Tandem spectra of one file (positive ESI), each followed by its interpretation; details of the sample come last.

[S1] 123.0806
- high (>20%): 123.0807 [precursor]
- low (<5%): 67.0546 [C5H7+],95.0850 [C7H11+],105.0696 [C8H9+]
Annotation: Ion C8H11O+, likely [M+H]+ of C8H10O; structure open. Estimated probability 0.85. Elutes at 6.6 min.
Candidates for C8H10O [M+H]+, with the chance of each: 2-Phenylethanol, OCCc1ccccc1 0.30; octa-1,4,6-trien-3-one, C=CC(=O)C=CC=CC 0.04; 2-cyclopropylpenta-1,4-dien-3-one, C=CC(=O)C(=C)C1CC1 0.03; other 0.63

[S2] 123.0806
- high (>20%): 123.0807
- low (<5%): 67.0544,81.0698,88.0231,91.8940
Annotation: Ion C8H11O+, likely [M+H]+ of C8H10O; structure open. Elutes at 6.7 min.

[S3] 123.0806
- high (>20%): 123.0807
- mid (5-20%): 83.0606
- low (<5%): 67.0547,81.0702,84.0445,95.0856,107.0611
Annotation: Ion formula probably C8H11O+. Elutes at 6.7 min.

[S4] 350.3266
- high (>20%): 89.0598,151.0968 [C6H15O4+]
- mid (5-20%): 133.0864
- low (<5%): 57.0703,71.0860,107.0707 [C4H11O3+],109.1013,152.0999
Annotation: Tentatively 2-[2-(2-tridecoxyethoxy)ethoxy]ethanol, CCCCCCCCCCCCCOCCOCCOCCO or a related isomer (C19H40O4, [M+NH4]+). Likely class: Organooxygen compounds. Estimated probability 0.50. Elutes at 6.8 min.
Candidates for C19H40O4 [M+NH4]+, with the chance of each: 2-[2-(2-tridecoxyethoxy)ethoxy]ethanol, CCCCCCCCCCCCCOCCOCCOCCO 0.50; 2-[2-(2-tridecan-2-yloxyethoxy)ethoxy]ethanol, CCCCCCCCCCCC(C)OCCOCCOCCO 0.09; other 0.41

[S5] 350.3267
- high (>20%): 89.0598,151.0968 [C6H15O4+]
- mid (5-20%): 90.0631,133.0863
- low (<5%): 85.1013,107.0706,109.1015,123.1171,152.0999
Annotation: Tentatively 2-[2-(2-tridecoxyethoxy)ethoxy]ethanol, CCCCCCCCCCCCCOCCOCCOCCO or a related isomer (C19H40O4, [M+NH4]+). Estimated probability 0.50. Elutes at 6.8 min.
Candidates for C19H40O4 [M+NH4]+, with the chance of each: 2-[2-(2-tridecoxyethoxy)ethoxy]ethanol, CCCCCCCCCCCCCOCCOCCOCCO 0.50; 2-[2-(2-tridecan-2-yloxyethoxy)ethoxy]ethanol, CCCCCCCCCCCC(C)OCCOCCOCCO 0.09; other 0.41

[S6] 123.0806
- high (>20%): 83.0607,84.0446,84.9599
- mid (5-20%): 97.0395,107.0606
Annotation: Ion formula probably C8H11O+. This scan alone may not settle the call. Some main peaks are unassigned, so the spectrum may be mixed. Elutes at 6.8 min.

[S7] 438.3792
- high (>20%): 89.0598,133.0863
- mid (5-20%): 151.0969 [C6H15O4+],177.1127,239.1492 [C10H23O6+]
- low (<5%): 57.0704,87.0442,97.0644,107.0704,134.0890,195.1234 [C8H19O5+],251.0079
Annotation: Ion C23H52NO6+, likely [M+NH4]+ of C23H48O6; structure open. Likely class: Organooxygen compounds. Estimated probability 0.89. Elutes at 6.8 min.
Candidates for C23H48O6 [M+NH4]+, with the chance of each: 2-[2-[2-[2-(2-tridecoxyethoxy)ethoxy]ethoxy]ethoxy]ethanol, CCCCCCCCCCCCCOCCOCCOCCOCCOCCO 0.13; CCCCCCCCCCCC(C)OCCOCCOCCOCCOCCO (in silico) 0.08; CCCCCCCC(CCCCC)OCCOCCOCCOCCOCCO 0.03; other 0.76

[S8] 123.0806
- high (>20%): 123.0807 [precursor]
- low (<5%): 63.9245,79.0182 [C5H3O+],81.0703 [C6H9+],91.0488
Annotation: Ion C8H11O+, likely [M+H]+ of C8H10O; structure open. Estimated probability 0.89. Elutes at 6.9 min.
Candidates for C8H10O [M+H]+, with the chance of each: 3-ethylidene-2-oxabicyclo[2.2.1]hept-5-ene, CC=C1OC2C=CC1C2 0.06; 2-Methylbenzyl alcohol, Cc1ccccc1CO 0.04; other 0.90

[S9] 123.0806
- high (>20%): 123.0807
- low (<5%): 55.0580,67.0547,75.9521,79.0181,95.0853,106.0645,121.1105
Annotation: Ion formula C8H11O+; adduct and structure open. Elutes at 7.0 min.

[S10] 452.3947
- high (>20%): 89.0599,133.0863,239.1491 [C10H23O6+]
- mid (5-20%): 151.0966 [C6H15O4+],177.1125
- low (<5%): 134.0896,195.1232 [C8H19O5+]
Annotation: [M+NH4]+ of C24H50O6; probably CCCCCCCCCCCCCCOCCOCCOCCOCCOCCO or a near isomer. Likely class: Organooxygen compounds. Estimated probability 0.74. Elutes at 7.1 min.
Candidates for C24H50O6 [M+NH4]+, with the chance of each: CCCCCCCCCCCCCCOCCOCCOCCOCCOCCO 0.74; other 0.26

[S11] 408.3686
- high (>20%): 89.0599,133.0863,195.1233 [C8H19O5+]
- mid (5-20%): 90.0629,107.0704 [C4H11O3+],134.0894,151.0967 [C6H15O4+],177.1124,196.1266
- low (<5%): 71.0859
Annotation: Tentatively 2-[2-[2-(2-tetradecoxyethoxy)ethoxy]ethoxy]ethanol, CCCCCCCCCCCCCCOCCOCCOCCOCCO or a related isomer (C22H46O5, [M+NH4]+). Estimated probability 0.65. Elutes at 7.1 min.
Candidates for C22H46O5 [M+NH4]+, with the chance of each: 2-[2-[2-(2-tetradecoxyethoxy)ethoxy]ethoxy]ethanol, CCCCCCCCCCCCCCOCCOCCOCCOCCO 0.65; other 0.35

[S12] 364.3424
- high (>20%): 89.0599,151.0968 [C6H15O4+]
- mid (5-20%): 90.0632,133.0863,152.1000
- low (<5%): 57.0705,71.0860,71.8850,107.0704 [C4H11O3+]
Annotation: Tentatively 2-[2-(2-tetradecoxyethoxy)ethoxy]ethanol, CCCCCCCCCCCCCCOCCOCCOCCO or a related isomer (C20H42O4, [M+NH4]+). Likely class: Organooxygen compounds. Estimated probability 0.52. Elutes at 7.1 min.
Candidates for C20H42O4 [M+NH4]+, with the chance of each: 2-[2-(2-tetradecoxyethoxy)ethoxy]ethanol, CCCCCCCCCCCCCCOCCOCCOCCO 0.52; 2-[2-(2-tetradecan-2-yloxyethoxy)ethoxy]ethanol, CCCCCCCCCCCCC(C)OCCOCCOCCO 0.05; other 0.43

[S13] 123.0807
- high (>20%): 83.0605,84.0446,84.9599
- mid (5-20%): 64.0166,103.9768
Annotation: Ion formula probably C8H11O+. This scan alone may not settle the call. Some main peaks are unassigned, so the spectrum may be mixed. Elutes at 7.2 min.

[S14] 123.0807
- high (>20%): 123.0808 [precursor]
- low (<5%): 75.9859,81.0699 [C6H9+]
Annotation: Ion formula C8H11O+; adduct and structure open. This scan alone may not settle the call. Estimated probability 0.97. Elutes at 7.2 min.

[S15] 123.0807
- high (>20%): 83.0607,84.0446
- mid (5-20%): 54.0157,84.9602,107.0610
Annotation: Ion formula probably C8H11O+. This scan alone may not settle the call. Some main peaks are unassigned, so the spectrum may be mixed. Elutes at 7.3 min.

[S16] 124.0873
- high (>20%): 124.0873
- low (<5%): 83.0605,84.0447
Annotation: Ion formula C6H10N3+; adduct and structure open. This scan alone may not settle the call. Elutes at 7.3 min.

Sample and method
Species: Homo sapiens
Mass spectrometer: Q Exactive
Preparation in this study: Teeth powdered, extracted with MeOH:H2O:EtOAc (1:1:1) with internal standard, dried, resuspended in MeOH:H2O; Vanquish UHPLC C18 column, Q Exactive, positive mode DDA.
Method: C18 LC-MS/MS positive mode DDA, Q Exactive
Material: tooth crown (enamel and dentin)
Treatment: hydrogen peroxide bleaching
Title: phase 3 300 human teeth samples
Accession: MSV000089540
